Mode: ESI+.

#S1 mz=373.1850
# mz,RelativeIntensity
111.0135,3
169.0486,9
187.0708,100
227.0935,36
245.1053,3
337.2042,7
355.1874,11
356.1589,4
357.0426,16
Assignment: Ion formula C18H29O8+; adduct and structure open. This scan alone may not settle the call. Much of the strong signal is not assigned to this ion. RT = 9.2 min

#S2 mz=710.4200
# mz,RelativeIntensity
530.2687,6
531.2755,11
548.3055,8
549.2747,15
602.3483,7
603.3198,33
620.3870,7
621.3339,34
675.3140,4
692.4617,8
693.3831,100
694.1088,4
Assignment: Best ion formula, uncertain: C34H62NO14+. The selected precursor is its M+2 isotope peak. RT = 9.2 min

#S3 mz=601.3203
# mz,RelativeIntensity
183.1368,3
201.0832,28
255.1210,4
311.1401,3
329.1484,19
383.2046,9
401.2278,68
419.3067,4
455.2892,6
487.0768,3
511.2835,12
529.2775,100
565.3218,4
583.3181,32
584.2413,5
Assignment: Ion formula C30H49O12+; adduct and structure open. This scan alone may not settle the call. RT = 9.2 min

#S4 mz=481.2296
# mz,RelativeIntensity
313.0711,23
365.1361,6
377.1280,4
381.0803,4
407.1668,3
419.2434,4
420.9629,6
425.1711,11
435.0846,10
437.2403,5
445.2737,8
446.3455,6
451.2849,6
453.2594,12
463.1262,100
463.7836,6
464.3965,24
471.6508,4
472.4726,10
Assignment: Ion formula C25H34N2NaO6+; adduct and structure open. Another ion of the same compound would help confirm this. Much of the strong signal is not assigned to this ion. RT = 9.3 min

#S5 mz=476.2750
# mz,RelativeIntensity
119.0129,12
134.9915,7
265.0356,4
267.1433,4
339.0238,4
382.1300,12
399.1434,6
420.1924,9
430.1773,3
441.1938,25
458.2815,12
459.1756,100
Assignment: Best ion formula, uncertain: C25H38N3O6+. Another ion of the same compound would help confirm this. Much of the strong signal is not assigned to this ion. RT = 9.4 min

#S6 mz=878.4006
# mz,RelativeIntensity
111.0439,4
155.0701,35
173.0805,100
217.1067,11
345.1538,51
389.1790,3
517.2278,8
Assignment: Best ion formula, uncertain: C40H64NO20+. (p = 0.68). RT = 9.4 min.
Peaks: m/z 517.2278 C24H37O12+ | m/z 345.1538 C16H25O8+ | m/z 217.1067 C10H17O5+ | m/z 173.0805 C8H13O4+ | m/z 155.0701 C8H11O3+

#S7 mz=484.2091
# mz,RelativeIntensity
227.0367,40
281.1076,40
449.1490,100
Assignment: Best ion formula, uncertain: C25H31ClN5O3+. Much of the strong signal is not assigned to this ion. RT = 9.4 min

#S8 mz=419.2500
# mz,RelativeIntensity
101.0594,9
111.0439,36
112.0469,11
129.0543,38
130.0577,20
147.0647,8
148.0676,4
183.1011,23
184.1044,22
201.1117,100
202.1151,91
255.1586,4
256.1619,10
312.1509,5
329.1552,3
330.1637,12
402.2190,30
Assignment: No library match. No confident formula. Low-mass fragments fit 129.0543 C6H9O3+, 111.0439 C6H7O2+. RT = 9.5 min

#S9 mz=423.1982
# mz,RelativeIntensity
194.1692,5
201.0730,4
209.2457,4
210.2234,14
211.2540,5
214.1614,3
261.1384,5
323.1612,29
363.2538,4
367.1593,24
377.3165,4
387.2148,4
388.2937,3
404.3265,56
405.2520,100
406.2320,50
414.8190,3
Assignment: Ion formula C20H32NaO8+; adduct and structure open. Another ion of the same compound would help confirm this. RT = 9.5 min

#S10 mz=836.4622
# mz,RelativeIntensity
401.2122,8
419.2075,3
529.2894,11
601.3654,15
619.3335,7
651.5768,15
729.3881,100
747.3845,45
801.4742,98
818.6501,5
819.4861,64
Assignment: Best ion formula, uncertain: C40H70NO17+. This scan alone may not settle the call. Much of the strong signal is not assigned to this ion. RT = 9.5 min

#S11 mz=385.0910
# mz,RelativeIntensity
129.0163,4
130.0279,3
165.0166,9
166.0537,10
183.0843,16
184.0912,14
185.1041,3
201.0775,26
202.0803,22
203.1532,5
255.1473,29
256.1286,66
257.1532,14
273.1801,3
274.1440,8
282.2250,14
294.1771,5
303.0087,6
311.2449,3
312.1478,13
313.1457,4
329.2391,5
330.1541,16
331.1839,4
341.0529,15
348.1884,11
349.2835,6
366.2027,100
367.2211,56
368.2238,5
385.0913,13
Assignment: Best ion formula, uncertain: C20H17O8+. This scan alone may not settle the call. Much of the strong signal is not assigned to this ion. RT = 9.5 min

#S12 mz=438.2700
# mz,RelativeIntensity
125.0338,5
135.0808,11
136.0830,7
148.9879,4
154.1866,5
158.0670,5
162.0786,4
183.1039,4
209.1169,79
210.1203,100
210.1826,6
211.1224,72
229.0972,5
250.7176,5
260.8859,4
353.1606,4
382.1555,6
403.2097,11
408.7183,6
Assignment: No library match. Candidate ion formulas, none certain: C21H36N5O5+ (68% of fragment height). Low-mass fragments fit 135.0808 C9H11O+, 125.0338 C5H5N2O2+. RT = 9.5 min

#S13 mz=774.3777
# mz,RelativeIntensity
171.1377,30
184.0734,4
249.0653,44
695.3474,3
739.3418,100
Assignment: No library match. No confident formula. Neutral losses: H2O + NH3 to 739.3418. Low-mass fragments fit 171.1377 C10H19O2+. RT = 9.6 min

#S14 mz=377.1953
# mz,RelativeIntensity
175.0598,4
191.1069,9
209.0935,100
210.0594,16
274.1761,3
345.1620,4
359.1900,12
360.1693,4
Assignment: Best ion formula, uncertain: C21H29O6+. This scan alone may not settle the call. Much of the strong signal is not assigned to this ion. RT = 9.6 min

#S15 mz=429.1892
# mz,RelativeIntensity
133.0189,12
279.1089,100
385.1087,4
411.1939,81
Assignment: Best ion formula, uncertain: C24H29O7+. This scan alone may not settle the call. Much of the strong signal is not assigned to this ion. RT = 9.8 min

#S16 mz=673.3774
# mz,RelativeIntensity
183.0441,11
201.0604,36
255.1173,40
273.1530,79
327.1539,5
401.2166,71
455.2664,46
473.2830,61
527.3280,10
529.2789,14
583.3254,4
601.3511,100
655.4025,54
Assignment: Best ion formula, uncertain: C34H57O13+. This scan alone may not settle the call. Much of the strong signal is not assigned to this ion. RT = 9.8 min

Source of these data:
Sample origin: Homo sapiens
Mass spectrometer: LTQ Orbitrap Velos
Preparation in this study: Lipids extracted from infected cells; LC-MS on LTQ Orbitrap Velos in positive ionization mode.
Dose: MOI 5
Material: cells
Time: 48 h post-infection
Method: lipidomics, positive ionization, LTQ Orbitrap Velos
Treatment: icSARS-CoV infection
Strain: 2B4
Dataset: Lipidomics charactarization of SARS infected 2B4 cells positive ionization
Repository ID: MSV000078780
